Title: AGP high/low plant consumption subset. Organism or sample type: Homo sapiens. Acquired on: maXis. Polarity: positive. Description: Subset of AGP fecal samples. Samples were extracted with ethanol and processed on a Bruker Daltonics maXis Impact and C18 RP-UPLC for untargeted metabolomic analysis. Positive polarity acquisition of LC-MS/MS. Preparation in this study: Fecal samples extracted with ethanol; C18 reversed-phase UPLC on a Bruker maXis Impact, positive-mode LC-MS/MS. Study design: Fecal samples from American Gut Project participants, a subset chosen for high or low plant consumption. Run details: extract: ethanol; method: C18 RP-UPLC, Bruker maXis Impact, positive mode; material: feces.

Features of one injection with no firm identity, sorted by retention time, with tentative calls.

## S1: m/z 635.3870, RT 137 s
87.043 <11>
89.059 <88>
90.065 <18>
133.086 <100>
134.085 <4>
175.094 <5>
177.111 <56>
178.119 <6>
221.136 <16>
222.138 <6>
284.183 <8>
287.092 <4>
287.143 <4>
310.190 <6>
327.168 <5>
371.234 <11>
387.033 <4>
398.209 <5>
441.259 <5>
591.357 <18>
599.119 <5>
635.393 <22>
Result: [M+H]+ of C28H58O15, probably HO-PEG14-OH, OCCOCCOCCOCCOCCOCCOCCOCCOCCOCCOCCOCCOCCOCCO. (p = 0.83).
Structure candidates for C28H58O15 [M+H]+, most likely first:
- HO-PEG14-OH, OCCOCCOCCOCCOCCOCCOCCOCCOCCOCCOCCOCCOCCOCCO (0.83)
- other (0.17)
Annotated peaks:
- 87.043 C4H7O2+
- 89.059 C4H9O2+ (piece *CCOCCO)
- 133.086 C6H13O3+ (piece *CCOCCOCCO)
- 177.111 C8H17O4+ (piece *CCOCCOCCOCCO)
- 287.143 C21H19O+
- 591.357 C26H55O14+

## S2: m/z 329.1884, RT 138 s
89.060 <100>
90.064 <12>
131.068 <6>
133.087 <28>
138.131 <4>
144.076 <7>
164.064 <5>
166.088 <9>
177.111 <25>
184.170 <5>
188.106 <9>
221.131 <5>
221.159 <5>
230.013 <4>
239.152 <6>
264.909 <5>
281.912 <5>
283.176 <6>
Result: Small ions: 144.076 C5H10N3O2+, 89.060 C4H9O2+. Formula: undetermined. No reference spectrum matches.

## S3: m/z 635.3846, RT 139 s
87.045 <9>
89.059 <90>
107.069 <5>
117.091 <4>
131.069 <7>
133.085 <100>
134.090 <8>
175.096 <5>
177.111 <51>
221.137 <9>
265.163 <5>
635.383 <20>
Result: [M+H]+ of C28H58O15, probably HO-PEG14-OH, OCCOCCOCCOCCOCCOCCOCCOCCOCCOCCOCCOCCOCCOCCO. Likely class: Organooxygen compounds. (p = 0.81).
Structure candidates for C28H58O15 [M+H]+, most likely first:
- HO-PEG14-OH, OCCOCCOCCOCCOCCOCCOCCOCCOCCOCCOCCOCCOCCOCCO (0.81)
- other (0.19)
Annotated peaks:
- 89.059 C4H9O2+ (piece *CCOCCO)
- 117.091 C6H13O2+
- 131.069 C6H11O3+
- 133.085 C6H13O3+ (piece *CCOCCOCCO)
- 175.096 C8H15O4+
- 177.111 C8H17O4+ (piece *CCOCCOCCOCCO)
- 221.137 C10H21O5+ (piece *CCOCCOCCOCCOCCO)
- 265.163 C12H25O6+ (piece *CCOCCOCCOCCOCCOCCO)
- 635.383 C28H59O15+ precursor

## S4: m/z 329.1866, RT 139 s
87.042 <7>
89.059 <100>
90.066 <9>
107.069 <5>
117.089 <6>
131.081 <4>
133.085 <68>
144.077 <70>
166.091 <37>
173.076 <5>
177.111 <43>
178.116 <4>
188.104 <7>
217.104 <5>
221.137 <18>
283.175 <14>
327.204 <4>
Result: Small ions: 89.059 C4H9O2+. Tentative formulas, best first: C17H30O4P+ (score 0.09, explains 58%). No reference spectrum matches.

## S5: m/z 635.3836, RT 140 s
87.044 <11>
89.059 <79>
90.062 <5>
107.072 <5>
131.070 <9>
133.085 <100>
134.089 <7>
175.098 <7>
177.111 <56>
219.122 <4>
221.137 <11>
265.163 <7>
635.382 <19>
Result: [M+H]+ of C28H58O15, probably HO-PEG14-OH, OCCOCCOCCOCCOCCOCCOCCOCCOCCOCCOCCOCCOCCOCCO. Likely class: Organooxygen compounds. (p = 0.80).
Structure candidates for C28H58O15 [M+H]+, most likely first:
- HO-PEG14-OH, OCCOCCOCCOCCOCCOCCOCCOCCOCCOCCOCCOCCOCCOCCO (0.80)
- other (0.20)
Annotated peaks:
- 87.044 C4H7O2+
- 89.059 C4H9O2+ (piece *CCOCCO)
- 131.070 C6H11O3+
- 133.085 C6H13O3+ (piece *CCOCCOCCO)
- 177.111 C8H17O4+ (piece *CCOCCOCCOCCO)
- 219.122 C10H19O5+
- 221.137 C10H21O5+ (piece *CCOCCOCCOCCOCCO)
- 265.163 C12H25O6+ (piece *CCOCCOCCOCCOCCOCCO)
- 635.382 C28H59O15+ precursor

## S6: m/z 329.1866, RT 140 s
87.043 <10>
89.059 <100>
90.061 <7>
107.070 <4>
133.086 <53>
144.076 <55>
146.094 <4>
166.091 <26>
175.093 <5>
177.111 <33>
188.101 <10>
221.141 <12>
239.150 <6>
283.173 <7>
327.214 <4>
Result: Small ions: 133.086 C6H13O3+, 89.059 C4H9O2+, 87.043 C4H7O2+. Formula: undetermined. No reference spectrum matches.

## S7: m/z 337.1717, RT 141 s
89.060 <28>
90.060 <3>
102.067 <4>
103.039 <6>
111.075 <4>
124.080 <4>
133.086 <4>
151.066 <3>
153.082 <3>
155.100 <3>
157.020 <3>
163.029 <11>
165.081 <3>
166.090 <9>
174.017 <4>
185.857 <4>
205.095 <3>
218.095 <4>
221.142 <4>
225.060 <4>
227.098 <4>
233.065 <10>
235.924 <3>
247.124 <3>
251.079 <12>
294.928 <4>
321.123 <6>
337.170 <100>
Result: Small ions: 133.086 C6H13O3+, 103.039 C4H7O3+, 89.060 C4H9O2+. Formula: undetermined. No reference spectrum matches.

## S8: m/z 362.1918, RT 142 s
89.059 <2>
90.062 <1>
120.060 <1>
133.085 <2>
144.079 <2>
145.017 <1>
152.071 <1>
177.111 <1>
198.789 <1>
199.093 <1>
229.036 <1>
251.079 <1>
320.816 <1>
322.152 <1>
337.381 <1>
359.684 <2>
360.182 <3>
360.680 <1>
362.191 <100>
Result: Small ions: 133.085 C6H13O3+, 89.059 C4H9O2+. Formula: undetermined. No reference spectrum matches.

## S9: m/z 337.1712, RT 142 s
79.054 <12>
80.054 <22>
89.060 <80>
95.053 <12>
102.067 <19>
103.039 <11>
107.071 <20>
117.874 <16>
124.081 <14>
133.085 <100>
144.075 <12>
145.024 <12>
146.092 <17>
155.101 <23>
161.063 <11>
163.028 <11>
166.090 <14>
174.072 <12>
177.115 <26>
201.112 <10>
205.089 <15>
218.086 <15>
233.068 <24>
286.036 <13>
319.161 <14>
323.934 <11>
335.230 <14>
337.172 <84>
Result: Small ions: 144.075 C5H10N3O2+, 107.071 C4H11O3+, 103.039 C4H7O3+, 79.054 C6H7+. Formula: undetermined. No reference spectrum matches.

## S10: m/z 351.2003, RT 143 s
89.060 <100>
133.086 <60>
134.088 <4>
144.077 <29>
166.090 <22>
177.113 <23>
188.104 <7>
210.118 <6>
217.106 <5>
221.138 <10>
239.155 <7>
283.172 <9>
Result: Small ions: 133.086 C6H13O3+, 89.060 C4H9O2+. Tentative formulas, best first: C16H31O8+ (score 0.37, explains 51%). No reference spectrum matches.

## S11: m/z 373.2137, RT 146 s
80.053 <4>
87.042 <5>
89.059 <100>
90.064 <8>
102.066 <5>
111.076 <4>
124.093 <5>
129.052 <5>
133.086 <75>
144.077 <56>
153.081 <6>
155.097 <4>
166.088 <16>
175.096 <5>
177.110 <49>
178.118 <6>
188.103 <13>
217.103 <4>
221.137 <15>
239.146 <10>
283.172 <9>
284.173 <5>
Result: Likely magnesium adduct ion: MgC11H33N4O8+. (p = 0.58)

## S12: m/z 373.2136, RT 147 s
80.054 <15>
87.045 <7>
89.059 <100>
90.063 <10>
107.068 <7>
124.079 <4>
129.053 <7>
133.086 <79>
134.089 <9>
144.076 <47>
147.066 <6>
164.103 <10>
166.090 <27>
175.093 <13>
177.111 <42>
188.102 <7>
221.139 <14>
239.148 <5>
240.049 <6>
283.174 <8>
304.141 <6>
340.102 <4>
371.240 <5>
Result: Likely magnesium adduct ion: MgC11H33N4O8+. (p = 0.58)

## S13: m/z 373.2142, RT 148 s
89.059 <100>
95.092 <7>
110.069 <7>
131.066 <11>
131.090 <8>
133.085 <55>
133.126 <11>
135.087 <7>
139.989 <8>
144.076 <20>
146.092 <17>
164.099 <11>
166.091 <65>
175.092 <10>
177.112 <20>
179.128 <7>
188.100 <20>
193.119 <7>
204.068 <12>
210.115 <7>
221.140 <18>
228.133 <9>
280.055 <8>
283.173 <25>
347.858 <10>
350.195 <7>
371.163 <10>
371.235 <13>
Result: Small ions: 89.059 C4H9O2+. Formula: undetermined. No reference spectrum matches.

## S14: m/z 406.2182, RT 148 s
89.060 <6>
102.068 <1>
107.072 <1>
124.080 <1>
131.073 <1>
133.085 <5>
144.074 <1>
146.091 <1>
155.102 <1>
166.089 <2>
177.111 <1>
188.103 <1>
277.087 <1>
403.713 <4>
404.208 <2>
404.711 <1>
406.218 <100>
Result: Small ions: 146.091 C5H12N3O2+, 133.085 C6H13O3+, 89.060 C4H9O2+. Formula: undetermined. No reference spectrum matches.

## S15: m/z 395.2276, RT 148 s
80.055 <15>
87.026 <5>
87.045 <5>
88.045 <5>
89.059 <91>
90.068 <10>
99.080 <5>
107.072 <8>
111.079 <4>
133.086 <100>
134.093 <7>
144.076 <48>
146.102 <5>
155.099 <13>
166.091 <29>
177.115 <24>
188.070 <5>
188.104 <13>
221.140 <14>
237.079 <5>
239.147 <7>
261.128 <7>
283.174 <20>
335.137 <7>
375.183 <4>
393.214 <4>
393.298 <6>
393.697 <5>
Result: Small ions: 133.086 C6H13O3+, 89.059 C4H9O2+, 87.045 C4H7O2+. Formula: undetermined. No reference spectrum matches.
